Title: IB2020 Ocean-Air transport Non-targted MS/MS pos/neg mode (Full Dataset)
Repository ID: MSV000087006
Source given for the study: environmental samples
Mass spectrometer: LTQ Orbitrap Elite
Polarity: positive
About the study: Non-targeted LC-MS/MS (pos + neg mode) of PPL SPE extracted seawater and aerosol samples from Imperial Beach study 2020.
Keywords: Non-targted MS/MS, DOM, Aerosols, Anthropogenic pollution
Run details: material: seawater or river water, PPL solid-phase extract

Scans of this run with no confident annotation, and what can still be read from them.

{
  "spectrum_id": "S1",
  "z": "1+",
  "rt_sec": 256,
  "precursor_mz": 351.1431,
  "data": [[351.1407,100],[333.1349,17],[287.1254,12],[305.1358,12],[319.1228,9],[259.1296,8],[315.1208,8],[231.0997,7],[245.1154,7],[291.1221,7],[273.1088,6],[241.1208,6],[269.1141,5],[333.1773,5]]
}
Likely formula C18H22O7 ([M+H]+, ion C18H23O7+). (p = 0.89).
Peak formulas, by exact mass: 231.0997 C14H15O3+; 241.1208 C16H17O2+; 245.1154 C15H17O3+; 287.1254 C17H19O4+ loss of CH2O2 + H2O; 291.1221 C16H19O5+ loss of C2H4O2; 305.1358 C17H21O5+ loss of CH2O2; 315.1208 C18H19O5+ loss of 2 H2O; 351.1407 precursor

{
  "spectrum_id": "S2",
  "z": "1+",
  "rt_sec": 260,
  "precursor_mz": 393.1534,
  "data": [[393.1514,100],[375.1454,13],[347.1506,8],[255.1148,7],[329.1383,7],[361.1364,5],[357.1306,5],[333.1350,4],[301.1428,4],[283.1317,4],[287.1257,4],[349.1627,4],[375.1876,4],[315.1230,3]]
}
Likely formula C20H24O8 ([M+H]+, ion C20H25O8+).

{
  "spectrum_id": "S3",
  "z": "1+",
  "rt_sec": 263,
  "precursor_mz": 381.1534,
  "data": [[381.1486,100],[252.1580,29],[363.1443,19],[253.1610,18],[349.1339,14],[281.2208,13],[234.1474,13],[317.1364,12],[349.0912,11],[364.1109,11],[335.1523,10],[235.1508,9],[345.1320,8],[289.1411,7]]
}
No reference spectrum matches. Formula: undetermined. Losses from the precursor: 2 H2O to 345.1320, CH2O2 + H2O to 317.1364.
